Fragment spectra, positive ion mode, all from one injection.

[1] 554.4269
57.070: 9 <C4H9+> | 59.050: 6 <C3H7O+> | 74.097: 100 | 86.097: 10 | 104.107: 21 | 162.071: 4 | 184.073: 25 <C9H12O4+•> | 219.072: 16
Annotation: Tentative composition C28H60NO9+. The call may need more than this one scan. tR 3.6 min.

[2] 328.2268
79.055: 2 <C6H7+> | 91.054: 4 <C7H7+> | 93.070: 3 <C7H9+> | 95.086: 1 <C7H11+> | 103.055: 4 <C8H7+> | 105.070: 4 <C8H9+> | 107.049: 3 <C7H7O+> | 107.086: 6 <C8H11+> | 120.081: 2 <C8H10N+> | 121.101: 5 <C9H13+> | 131.049: 3 <C9H7O+> | 132.080: 2 <C9H10N+> | 135.118: 2 <C10H15+> | 136.112: 26 <C9H14N+> | 137.121: 1 | 138.128: 2 <C9H16N+> | 150.128: 19 <C10H16N+> | 163.148: 12 | 164.144: 5 <C11H18N+> | 178.086: 2 <C10H12NO2+> | 178.159: 23 <C12H20N+> | 179.167: 14 | 180.175: 3 <C12H22N+> | 194.118: 2 <C11H16NO2+> | 208.132: 7 | 219.251: 5 | 226.159: 2 <C16H20N+> | 240.176: 1 <C17H22N+> | 244.133: 2 <C15H18NO2+> | 256.133: 4 <C16H18NO2+> | 282.222: 5 <C20H28N+> | 284.164: 4 | 292.812: 1 | 298.180: 10 <C19H24NO2+> | 303.319: 2 | 328.227: 100 <precursor>
Annotation: Likely formula C21H29NO2 ([M+H]+, ion C21H30NO2+). Likely class: Carboxylic acids and derivatives. tR 3.6 min.

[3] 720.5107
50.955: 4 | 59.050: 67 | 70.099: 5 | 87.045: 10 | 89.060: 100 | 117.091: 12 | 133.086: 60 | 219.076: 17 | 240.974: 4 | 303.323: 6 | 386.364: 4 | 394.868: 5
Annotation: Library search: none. No formula scored well. By mass alone: 133.086 C6H13O3+, 117.091 C6H13O2+, 89.060 C4H9O2+, 87.045 C4H7O2+. tR 3.6 min.

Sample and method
Study organism: Staphylococcus
Mass spectrometer: Q Exactive HF
Study design: Butanol-extracted peptides from bacterial culture supernatants of Staphylococcus were analysed by non-targeted LC-MS/MS. The design includes heterologous expression of an antimicrobial peptide gene cluster and knockouts of individual cluster genes, plus cultures in different media.
Preparation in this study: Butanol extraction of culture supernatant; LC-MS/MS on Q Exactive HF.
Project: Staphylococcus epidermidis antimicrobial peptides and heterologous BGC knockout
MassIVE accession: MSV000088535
